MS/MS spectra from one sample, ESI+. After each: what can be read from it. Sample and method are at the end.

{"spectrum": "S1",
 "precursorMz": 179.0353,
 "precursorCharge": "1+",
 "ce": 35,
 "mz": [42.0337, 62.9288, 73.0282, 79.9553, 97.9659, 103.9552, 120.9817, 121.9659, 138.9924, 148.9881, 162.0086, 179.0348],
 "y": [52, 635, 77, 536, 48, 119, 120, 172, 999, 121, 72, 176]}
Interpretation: Fragments with one fitting formula: 73.0282 C3H5O2+. Eluted at 11.2 min.

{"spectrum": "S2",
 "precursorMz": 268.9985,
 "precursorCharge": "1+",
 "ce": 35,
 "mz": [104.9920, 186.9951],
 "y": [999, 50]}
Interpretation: Probably not a sample metabolite as such: salt cluster ion, C6H9O6Na4+. Estimated probability 0.97. Eluted at 11.2 min.

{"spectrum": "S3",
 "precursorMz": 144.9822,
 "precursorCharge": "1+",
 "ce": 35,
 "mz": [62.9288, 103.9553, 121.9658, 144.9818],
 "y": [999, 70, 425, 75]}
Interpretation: Likely inorganic or metal-containing ion. Estimated probability 0.80. Eluted at 11.2 min.

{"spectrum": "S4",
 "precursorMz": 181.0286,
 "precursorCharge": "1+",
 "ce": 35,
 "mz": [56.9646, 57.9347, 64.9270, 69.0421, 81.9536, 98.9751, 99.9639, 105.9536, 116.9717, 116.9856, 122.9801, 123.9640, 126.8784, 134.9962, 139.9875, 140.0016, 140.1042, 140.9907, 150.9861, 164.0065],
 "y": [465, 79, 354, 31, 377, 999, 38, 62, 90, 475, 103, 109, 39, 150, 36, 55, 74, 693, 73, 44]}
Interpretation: Likely inorganic or metal-containing ion. Estimated probability 0.80. The spectrum may be mixed. Eluted at 11.2 min.

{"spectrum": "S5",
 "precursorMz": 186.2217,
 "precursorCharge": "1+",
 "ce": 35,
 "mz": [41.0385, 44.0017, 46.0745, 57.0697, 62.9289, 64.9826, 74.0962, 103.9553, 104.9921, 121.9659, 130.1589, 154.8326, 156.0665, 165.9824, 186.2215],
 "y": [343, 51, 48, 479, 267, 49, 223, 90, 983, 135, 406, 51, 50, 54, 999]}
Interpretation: The ion is C12H28N+. Likely class: Organonitrogen compounds. Estimated probability 0.99. Eluted at 11.2 min.
Peak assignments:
m/z 41.0385 C3H5+
m/z 57.0697 C4H9+
m/z 74.0962 C4H12N+
m/z 130.1589 C8H20N+
m/z 186.2215 C12H28N+ (precursor)

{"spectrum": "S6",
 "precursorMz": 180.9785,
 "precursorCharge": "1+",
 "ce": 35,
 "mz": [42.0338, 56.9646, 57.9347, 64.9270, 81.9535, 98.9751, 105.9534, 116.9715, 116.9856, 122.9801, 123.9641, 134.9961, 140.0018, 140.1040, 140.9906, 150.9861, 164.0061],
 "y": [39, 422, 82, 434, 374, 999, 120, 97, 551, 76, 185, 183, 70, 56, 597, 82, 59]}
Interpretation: Likely inorganic or metal-containing ion. Estimated probability 0.80. The spectrum may be mixed. Eluted at 11.2 min.

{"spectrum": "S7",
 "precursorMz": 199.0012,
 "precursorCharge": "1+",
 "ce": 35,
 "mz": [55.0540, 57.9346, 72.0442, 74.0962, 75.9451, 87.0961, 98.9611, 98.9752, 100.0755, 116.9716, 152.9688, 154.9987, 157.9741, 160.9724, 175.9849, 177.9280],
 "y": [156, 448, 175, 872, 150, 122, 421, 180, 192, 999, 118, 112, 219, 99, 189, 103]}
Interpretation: Probably not a sample metabolite as such: nickel adduct ion, NiC6H9N2O2+. Estimated probability 0.73. Eluted at 11.2 min.

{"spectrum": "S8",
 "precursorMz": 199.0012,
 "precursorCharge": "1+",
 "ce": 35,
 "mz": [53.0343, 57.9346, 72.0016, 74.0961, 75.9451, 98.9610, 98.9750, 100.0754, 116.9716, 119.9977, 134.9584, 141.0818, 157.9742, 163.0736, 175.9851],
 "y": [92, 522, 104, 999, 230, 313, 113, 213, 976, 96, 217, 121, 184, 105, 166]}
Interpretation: Likely inorganic or metal-containing ion. Estimated probability 0.80. Eluted at 11.2 min.

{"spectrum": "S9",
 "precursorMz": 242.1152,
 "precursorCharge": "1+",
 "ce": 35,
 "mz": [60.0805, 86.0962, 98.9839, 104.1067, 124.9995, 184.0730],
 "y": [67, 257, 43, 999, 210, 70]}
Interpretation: Ion C8H21NO5P+, likely [M+H]+ of C8H20NO5P; structure open. Estimated probability 0.70. Eluted at 11.1 min.
Peak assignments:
m/z 60.0805 C3H10N+
m/z 86.0962 C5H12N+
m/z 98.9839 H4O4P+
m/z 104.1067 C5H14NO+
m/z 124.9995 C2H6O4P+
m/z 184.0730 C5H15NO4P+
Structure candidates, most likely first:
C[N+](C)(C)CCOP(=O)(O)OCCCO as [M+H]+: 0.17
CC(O)COP(=O)([O-])OCC[N+](C)(C)C as [M+H]+ (in silico): 0.10
CC(CO)OP(=O)([O-])OCC[N+](C)(C)C as [M+H]+ (in silico): 0.05
something else: 0.68

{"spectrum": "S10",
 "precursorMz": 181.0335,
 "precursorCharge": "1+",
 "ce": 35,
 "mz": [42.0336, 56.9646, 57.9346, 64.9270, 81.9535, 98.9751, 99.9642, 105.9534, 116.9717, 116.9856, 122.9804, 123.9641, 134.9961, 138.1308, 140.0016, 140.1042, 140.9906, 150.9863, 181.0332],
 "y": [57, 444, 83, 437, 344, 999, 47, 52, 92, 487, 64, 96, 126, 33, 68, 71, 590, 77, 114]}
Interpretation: Likely inorganic or metal-containing ion. Estimated probability 0.80. The spectrum may be mixed. Eluted at 11.2 min.

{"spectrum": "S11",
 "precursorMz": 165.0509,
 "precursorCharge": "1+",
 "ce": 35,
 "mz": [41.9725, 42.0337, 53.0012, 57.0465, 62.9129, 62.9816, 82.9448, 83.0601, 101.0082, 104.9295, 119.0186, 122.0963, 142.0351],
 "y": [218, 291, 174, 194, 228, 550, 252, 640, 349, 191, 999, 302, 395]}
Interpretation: Probably not a sample metabolite as such: magnesium adduct ion, MgC6H9N2O2+. Estimated probability 0.54. The spectrum may be mixed. Eluted at 11.2 min.

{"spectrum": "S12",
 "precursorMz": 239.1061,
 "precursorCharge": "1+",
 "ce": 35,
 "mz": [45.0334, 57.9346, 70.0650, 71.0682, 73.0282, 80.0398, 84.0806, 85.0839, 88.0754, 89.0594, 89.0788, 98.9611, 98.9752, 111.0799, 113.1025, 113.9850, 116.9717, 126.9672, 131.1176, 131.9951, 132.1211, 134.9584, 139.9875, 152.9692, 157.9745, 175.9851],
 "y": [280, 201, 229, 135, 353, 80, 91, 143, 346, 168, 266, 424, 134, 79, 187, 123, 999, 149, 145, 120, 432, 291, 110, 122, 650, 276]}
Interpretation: Tentative composition C8H19N2O4S+. Much of the strong signal is not assigned to this ion. Eluted at 11.2 min.

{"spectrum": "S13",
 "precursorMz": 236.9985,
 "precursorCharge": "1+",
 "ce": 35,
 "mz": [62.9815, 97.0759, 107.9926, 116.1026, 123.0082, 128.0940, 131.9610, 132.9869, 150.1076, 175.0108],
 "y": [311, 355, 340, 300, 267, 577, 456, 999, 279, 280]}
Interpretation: Likely inorganic or metal-containing ion. A better scan would help confirm this. Estimated probability 0.78. Eluted at 11.2 min.

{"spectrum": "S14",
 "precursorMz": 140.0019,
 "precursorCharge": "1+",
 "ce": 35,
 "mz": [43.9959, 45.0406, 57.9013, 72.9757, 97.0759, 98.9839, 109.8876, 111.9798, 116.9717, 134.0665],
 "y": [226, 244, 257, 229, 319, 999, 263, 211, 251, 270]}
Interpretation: Likely inorganic or metal-containing ion. Estimated probability 0.65. Eluted at 11.2 min.

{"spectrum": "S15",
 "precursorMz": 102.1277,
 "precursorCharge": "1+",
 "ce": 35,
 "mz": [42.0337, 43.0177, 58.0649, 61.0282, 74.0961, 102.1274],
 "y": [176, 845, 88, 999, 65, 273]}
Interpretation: The ion is C6H16N+. Much of the strong signal is not assigned to this ion. Eluted at 11.2 min.

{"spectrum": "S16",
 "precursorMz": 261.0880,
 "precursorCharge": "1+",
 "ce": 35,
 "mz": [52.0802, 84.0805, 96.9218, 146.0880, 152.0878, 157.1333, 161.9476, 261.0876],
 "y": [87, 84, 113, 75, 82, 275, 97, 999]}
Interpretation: [M+Na]+ of C8H18N2O4S; best candidate, uncertain: 4-(2-Hydroxyethyl)-1-piperazineethanesulfonic acid, O=S(=O)(O)CCN1CCN(CCO)CC1. Eluted at 11.2 min.

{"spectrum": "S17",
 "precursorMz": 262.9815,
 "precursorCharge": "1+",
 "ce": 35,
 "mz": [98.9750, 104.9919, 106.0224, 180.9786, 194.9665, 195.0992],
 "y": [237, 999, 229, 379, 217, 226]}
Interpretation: Likely inorganic or metal-containing ion. A better scan would help confirm this. Estimated probability 0.78. Eluted at 11.2 min.

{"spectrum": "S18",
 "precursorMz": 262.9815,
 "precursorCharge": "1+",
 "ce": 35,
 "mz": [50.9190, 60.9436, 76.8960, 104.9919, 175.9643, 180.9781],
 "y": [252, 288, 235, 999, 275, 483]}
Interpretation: Likely inorganic or metal-containing ion. Estimated probability 0.65. Eluted at 11.1 min.

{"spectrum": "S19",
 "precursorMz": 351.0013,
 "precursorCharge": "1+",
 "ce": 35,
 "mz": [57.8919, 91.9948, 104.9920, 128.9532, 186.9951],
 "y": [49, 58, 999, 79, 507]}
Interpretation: Probably not a sample metabolite as such: salt cluster ion, C8H12O8Na5+. Estimated probability 0.97. Eluted at 11.2 min.

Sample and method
Species: Homo sapiens
Mass spectrometer: Thermo Orbitrap Fusion Lumos Tribrid
Health: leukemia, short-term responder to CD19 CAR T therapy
Material: CAR-T cells
Method: HILIC positive mode
Treatment: rapamycin (mTOR inhibitor)
Sample: outcome: Short term responders
Dataset: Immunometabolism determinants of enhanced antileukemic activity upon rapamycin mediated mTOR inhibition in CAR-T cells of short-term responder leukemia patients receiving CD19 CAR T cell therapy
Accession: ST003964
